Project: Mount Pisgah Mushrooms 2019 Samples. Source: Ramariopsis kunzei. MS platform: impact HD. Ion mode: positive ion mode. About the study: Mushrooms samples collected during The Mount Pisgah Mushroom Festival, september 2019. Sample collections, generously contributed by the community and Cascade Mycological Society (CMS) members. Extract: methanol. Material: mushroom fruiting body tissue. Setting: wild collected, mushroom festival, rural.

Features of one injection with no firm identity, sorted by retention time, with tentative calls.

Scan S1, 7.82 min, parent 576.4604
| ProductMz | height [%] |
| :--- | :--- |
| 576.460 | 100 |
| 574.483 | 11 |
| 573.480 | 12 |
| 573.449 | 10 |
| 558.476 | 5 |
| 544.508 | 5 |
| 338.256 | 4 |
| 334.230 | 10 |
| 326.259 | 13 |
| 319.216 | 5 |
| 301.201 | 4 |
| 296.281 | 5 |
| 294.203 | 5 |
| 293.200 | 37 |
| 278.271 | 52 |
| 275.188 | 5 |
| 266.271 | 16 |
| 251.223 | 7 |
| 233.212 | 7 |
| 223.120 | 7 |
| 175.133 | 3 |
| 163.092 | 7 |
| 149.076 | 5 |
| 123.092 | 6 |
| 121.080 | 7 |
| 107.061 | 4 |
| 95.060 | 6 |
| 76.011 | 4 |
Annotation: By mass alone: 123.092 C7H11N2+, 107.061 C6H7N2+, 95.060 C5H7N2+. Formula: undetermined. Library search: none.

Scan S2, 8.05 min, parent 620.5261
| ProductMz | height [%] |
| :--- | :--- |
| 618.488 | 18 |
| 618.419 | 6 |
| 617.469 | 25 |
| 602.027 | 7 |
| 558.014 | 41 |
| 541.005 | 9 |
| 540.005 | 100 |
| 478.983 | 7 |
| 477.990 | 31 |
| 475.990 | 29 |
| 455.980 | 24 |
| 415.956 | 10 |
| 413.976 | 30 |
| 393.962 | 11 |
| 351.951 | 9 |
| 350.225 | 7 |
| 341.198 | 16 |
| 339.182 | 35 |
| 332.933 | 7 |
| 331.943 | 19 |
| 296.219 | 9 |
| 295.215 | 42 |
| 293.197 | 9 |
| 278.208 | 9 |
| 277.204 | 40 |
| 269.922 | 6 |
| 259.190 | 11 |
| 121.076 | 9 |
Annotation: Reads as inorganic or metal-containing ion. A better scan would help confirm this.

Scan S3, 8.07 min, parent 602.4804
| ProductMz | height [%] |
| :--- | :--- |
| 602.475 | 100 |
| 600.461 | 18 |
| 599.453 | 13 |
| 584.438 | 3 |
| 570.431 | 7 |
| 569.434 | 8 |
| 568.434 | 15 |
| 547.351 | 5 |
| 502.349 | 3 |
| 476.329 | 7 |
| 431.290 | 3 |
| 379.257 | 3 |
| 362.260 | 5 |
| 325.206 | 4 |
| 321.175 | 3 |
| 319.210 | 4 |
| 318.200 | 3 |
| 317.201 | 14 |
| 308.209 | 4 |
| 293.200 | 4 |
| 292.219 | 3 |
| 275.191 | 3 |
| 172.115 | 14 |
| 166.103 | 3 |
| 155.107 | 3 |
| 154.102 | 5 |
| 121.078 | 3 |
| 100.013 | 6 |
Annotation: By mass alone: 155.107 C9H15O2+. Formula: undetermined. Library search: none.

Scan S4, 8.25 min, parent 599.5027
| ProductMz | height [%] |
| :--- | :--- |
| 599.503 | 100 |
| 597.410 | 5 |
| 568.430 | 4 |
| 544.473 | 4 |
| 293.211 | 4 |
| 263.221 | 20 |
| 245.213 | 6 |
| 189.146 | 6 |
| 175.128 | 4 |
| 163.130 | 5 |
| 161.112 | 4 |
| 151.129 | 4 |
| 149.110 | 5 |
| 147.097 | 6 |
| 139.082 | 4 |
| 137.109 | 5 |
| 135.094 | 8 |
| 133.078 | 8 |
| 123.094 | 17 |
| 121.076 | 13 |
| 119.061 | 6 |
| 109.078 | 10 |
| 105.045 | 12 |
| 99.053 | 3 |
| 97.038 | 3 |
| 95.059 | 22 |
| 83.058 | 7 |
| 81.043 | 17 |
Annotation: By mass alone: 121.076 C7H9N2+. Formula: undetermined. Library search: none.

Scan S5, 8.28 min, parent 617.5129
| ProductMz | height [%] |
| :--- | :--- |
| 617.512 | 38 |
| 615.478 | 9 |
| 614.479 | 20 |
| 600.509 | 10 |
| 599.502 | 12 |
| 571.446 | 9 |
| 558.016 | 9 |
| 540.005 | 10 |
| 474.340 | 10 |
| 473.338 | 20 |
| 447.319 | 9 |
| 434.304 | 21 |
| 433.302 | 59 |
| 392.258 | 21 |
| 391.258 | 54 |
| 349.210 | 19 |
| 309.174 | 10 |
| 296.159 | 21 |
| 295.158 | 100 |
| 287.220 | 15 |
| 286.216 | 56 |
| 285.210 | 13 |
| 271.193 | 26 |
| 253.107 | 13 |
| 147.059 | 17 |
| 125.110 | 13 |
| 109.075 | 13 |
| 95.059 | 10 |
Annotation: Precursor loses H2O to 599.502. Formula candidates: C34H69N2O7+ (score 0.49, explains 62%). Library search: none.

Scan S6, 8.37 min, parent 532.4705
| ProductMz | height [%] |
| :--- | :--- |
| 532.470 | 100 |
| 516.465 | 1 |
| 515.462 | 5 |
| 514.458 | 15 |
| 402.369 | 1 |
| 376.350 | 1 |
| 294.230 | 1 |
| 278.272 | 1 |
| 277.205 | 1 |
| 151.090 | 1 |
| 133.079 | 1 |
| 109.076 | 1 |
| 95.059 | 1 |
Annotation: Ion C32H63NNaO3+, likely [M+Na]+ of C32H63NO3; structure open.
Annotated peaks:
m/z 402.369 C25H49NNaO+
m/z 514.458 C32H61NNaO2+
m/z 532.470 C32H63NNaO3+ (precursor)

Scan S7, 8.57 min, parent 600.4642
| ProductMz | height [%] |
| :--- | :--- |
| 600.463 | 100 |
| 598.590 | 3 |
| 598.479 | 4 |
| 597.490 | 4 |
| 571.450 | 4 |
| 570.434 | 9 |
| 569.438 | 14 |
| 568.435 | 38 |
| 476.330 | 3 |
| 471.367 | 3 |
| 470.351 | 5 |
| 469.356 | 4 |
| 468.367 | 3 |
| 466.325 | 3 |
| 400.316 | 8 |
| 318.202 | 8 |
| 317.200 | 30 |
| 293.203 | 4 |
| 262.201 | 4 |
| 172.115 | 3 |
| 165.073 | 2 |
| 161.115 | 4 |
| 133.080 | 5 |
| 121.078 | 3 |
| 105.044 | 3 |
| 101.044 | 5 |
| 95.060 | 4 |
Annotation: Precursor loses CH4O to 568.435. By mass alone: 105.044 C6H5N2+, 95.060 C5H7N2+. Formula: undetermined. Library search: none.

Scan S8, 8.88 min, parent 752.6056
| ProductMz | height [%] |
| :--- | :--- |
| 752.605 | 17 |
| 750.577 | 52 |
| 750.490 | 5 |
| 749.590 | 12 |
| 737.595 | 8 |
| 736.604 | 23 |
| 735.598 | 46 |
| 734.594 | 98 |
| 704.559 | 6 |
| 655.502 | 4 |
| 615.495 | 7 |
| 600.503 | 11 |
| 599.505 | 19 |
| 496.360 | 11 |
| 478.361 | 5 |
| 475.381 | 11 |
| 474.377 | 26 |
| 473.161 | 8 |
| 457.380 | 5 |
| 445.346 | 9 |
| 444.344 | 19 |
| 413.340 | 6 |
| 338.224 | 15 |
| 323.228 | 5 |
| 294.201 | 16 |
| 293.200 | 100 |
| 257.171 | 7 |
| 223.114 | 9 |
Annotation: Tentatively the lipid HexCer 38:3;O2 (C44H81NO8, [M+H]+).
Annotated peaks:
m/z 338.224 C23H30O2+•
m/z 413.340 C28H45O2+
m/z 474.377 C26H52NO6+
m/z 734.594 C44H80NO7+
m/z 752.605 C44H82NO8+ (precursor)
